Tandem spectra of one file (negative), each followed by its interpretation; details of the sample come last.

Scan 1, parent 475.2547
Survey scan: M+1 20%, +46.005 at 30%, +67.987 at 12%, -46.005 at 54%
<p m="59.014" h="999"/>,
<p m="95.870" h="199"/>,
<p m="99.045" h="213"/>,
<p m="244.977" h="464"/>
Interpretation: Tentative composition C23H39O10-. Another ion of the same compound would help confirm this. (p = 0.74). RT = 18.9 min Energy setting: 30.
Peak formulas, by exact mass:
  59.014 C2H3O2-
  99.045 C5H7O2-

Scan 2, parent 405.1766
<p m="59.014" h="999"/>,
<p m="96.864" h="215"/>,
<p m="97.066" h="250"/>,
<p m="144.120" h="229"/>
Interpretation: Tentative composition C18H29O10-. (p = 0.75) The spectrum may be mixed. RT = 18.9 min Energy setting: 30.
Peak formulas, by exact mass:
  59.014 C2H3O2-
  97.066 C6H9O-

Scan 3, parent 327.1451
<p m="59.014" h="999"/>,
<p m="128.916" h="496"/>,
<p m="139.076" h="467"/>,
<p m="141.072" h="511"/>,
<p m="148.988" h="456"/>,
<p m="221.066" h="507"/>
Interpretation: Tentative composition C16H23O7-. A better scan would help confirm this. (p = 0.81) The spectrum may be mixed. RT = 18.9 min Energy setting: 30.
Peak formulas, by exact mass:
  59.014 C2H3O2-
  139.076 C8H11O2- loss of C8H12O5
  141.072 C11H9- loss of C5H14O7
  221.066 C8H13O7- loss of C8H10

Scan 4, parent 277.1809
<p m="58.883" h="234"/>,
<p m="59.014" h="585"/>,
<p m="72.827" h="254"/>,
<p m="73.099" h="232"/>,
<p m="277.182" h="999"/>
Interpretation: Ion formula C17H25O3-; adduct and structure open. A better scan would help confirm this. The spectrum may be mixed. RT = 18.9 min Energy setting: 30.

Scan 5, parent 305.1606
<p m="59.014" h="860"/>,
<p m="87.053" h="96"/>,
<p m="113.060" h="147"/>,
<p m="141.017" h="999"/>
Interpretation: Ion formula C14H25O7-; adduct and structure open. Another ion of the same compound would help confirm this. (p = 0.97) The spectrum may be mixed. RT = 18.9 min Energy setting: 30.
Peak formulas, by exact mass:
  59.014 C2H3O2-
  113.060 C6H9O2- loss of C8H16O5

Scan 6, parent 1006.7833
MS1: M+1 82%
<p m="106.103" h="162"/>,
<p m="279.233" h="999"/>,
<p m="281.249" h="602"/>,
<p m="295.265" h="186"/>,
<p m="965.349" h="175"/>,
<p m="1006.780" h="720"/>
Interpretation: C59H109NO9P-; most likely C59H110NO9P as [M-H]-. No structure assigned. (p = 0.72). RT = 18.9 min Energy setting: 30.
Peak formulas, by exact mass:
  279.233 C18H31O2-
  281.249 C18H33O2-
  1006.780 C59H109NO9P- precursor
Structure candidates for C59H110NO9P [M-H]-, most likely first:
  CCCCCCCCC=CCCCCCCCC(=O)OCC(COP(=O)(O)OC(CN)C(=O)CCCCCCCC=CCCCCCCCC)OC(=O)CCCCCCCC=CCCCCCCCC (9%)
  CCCCCC=CCC=CCCCCCCCC(=O)OC(COC(=O)CCCCCCCCCC=CCCCCCC)COP(=O)(O)OCCNC(=O)CCCCCCCCCCCCCCCCC (5%)
  CCCCCC=CCC=CCCCCCCCC(=O)OC(COC(=O)CCCCCCCC=CCCCCCCCC)COP(=O)(O)OCCNC(=O)CCCCCCCCCCCCCCCCC (4%)
  CCCCCC=CCC=CCCCCCCCC(=O)OCC(COP(=O)(O)OCCNC(=O)CCCCCCCCCCCCCCCCC)OC(=O)CCCCCCCC=CCCCCCCCC (3%)
  CCCCCC=CCC=CCCCCCCCC(=O)OCC(COP(=O)(O)OCCNC(=O)CCCCCCCCCCCCCCCCC)OC(=O)CCCCCCCCCC=CCCCCCC (3%)
  other (76%)

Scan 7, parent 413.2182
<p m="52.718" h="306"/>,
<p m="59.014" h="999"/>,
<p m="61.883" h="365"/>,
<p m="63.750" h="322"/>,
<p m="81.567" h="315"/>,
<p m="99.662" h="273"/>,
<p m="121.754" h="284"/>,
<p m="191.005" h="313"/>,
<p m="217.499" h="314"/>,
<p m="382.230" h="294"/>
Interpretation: Tentative composition C21H33O8-. A better scan would help confirm this. Some main peaks are unassigned, so the spectrum may be mixed. The spectrum may be mixed. RT = 18.9 min Energy setting: 30.

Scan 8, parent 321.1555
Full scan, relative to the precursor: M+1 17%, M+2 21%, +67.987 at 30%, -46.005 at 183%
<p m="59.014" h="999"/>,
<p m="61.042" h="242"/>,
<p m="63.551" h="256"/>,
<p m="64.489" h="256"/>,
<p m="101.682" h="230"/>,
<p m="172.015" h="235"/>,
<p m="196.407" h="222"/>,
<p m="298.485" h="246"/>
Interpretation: Ion formula C14H25O8-; adduct and structure open. A better scan would help confirm this. Some main peaks are unassigned, so the spectrum may be mixed. RT = 18.9 min Energy setting: 30.

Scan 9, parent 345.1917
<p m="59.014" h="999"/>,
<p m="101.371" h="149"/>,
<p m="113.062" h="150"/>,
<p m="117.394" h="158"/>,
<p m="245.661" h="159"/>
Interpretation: Ion formula C17H29O7-; adduct and structure open. (p = 0.98) The spectrum may be mixed. RT = 18.9 min Energy setting: 30.
Peak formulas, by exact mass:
  59.014 C2H3O2-

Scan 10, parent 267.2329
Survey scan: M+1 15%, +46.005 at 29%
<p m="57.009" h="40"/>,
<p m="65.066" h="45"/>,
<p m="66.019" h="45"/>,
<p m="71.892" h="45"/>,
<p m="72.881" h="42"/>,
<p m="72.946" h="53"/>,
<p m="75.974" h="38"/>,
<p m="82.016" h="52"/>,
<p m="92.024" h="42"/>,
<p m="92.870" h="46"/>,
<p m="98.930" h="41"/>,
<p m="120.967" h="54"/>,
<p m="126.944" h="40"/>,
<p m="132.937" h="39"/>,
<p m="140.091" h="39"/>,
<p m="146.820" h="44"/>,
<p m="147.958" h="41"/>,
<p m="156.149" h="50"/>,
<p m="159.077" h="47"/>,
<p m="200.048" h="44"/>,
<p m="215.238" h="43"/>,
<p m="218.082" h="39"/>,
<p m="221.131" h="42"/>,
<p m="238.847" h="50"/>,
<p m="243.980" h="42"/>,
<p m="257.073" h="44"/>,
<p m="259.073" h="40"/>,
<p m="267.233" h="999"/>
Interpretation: Ion formula C17H31O2-; adduct and structure open. A better scan would help confirm this. RT = 18.9 min Energy setting: 30.

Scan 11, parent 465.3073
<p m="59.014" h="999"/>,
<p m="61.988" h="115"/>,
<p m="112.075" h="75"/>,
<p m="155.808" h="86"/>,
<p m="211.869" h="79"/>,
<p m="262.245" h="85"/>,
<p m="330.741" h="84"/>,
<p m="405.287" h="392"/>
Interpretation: Neutral losses: C2H4O2 to 405.287. Formula candidates: C24H41N4O5-, score 0.16. The spectrum may be mixed. RT = 18.9 min Energy setting: 30.

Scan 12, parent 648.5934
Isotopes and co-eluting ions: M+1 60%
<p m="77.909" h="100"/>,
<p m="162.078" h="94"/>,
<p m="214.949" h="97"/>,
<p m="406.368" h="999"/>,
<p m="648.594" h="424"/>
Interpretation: Tentative composition C41H78NO4-. (p = 0.50). RT = 18.9 min Energy setting: 30.
Peak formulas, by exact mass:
  162.078 C6H12NO4-
  406.368 C26H48NO2-
  648.594 C41H78NO4- precursor

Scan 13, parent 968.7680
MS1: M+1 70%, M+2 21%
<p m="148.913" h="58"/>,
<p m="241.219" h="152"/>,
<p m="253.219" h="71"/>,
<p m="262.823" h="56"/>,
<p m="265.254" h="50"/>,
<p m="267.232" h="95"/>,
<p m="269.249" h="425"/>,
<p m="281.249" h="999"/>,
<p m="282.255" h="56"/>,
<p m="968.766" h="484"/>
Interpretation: C56H107NO9P-; most likely C56H108NO9P as [M-H]-. No structure assigned. (p = 0.73). RT = 18.9 min Energy setting: 30.
Peak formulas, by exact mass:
  265.254 C18H33O-
  267.232 C17H31O2-
  269.249 C17H33O2-
  281.249 C18H33O2-
  968.766 C56H107NO9P- precursor
Structure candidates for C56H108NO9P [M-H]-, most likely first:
  CCCCCCC=CCCCCCCCCCC(=O)OCC(COP(=O)(O)OCCNC(=O)CCCCCCCCCCCCCCC)OC(=O)CCCCCCCCCCCCCCCC (9%)
  CCCCCCCCC=CCCCCCCCC(=O)OC(COC(=O)CCCCCCCCCCCCCCCC)COP(=O)(O)OCCNC(=O)CCCCCCCCCCCCCCC (7%)
  other (84%)

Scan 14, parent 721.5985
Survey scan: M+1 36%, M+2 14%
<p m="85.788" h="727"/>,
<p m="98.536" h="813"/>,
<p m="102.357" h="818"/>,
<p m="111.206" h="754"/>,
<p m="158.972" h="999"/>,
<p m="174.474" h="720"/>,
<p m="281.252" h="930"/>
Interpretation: Tentative composition C44H81O7-. A better scan would help confirm this. Some main peaks are unassigned, so the spectrum may be mixed. RT = 18.9 min Energy setting: 30.

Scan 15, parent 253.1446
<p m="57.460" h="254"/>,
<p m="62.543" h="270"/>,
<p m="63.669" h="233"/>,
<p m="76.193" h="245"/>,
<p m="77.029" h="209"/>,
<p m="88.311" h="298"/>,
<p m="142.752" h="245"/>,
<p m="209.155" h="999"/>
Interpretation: Ion formula C14H21O4-; adduct and structure open. A better scan would help confirm this. The spectrum may be mixed. RT = 18.9 min Energy setting: 30.

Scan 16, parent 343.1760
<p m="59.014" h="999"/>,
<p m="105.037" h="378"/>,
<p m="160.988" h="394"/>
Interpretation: Tentative composition C17H27O7-. (p = 0.81) The spectrum may be mixed. RT = 18.9 min Energy setting: 30.
Peak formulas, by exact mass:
  59.014 C2H3O2-

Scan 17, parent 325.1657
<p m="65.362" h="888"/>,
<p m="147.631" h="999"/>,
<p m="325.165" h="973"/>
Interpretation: Tentative composition C17H25O6-. Another ion of the same compound would help confirm this. The spectrum may be mixed. RT = 18.9 min Energy setting: 30.

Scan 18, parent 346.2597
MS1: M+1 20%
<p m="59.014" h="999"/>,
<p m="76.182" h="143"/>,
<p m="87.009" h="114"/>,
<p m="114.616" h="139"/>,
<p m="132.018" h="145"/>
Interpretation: Ion formula C18H36NO5-; adduct and structure open. (p = 0.95). RT = 18.9 min Energy setting: 30.
Peak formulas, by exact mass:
  59.014 C2H3O2-
  87.009 C3H3O3-

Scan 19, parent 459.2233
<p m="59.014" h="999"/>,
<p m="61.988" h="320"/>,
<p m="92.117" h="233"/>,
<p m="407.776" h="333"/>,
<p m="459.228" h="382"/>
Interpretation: Tentative composition C22H35O10-. A better scan would help confirm this. (p = 0.77) The spectrum may be mixed. RT = 18.9 min Energy setting: 30.
Peak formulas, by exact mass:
  59.014 C2H3O2-
  459.228 C22H35O10- precursor

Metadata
MS platform: Thermo Orbitrap ID-X Tribrid
Run type: pooled QC
Method: negative mode lipidomics, C18
This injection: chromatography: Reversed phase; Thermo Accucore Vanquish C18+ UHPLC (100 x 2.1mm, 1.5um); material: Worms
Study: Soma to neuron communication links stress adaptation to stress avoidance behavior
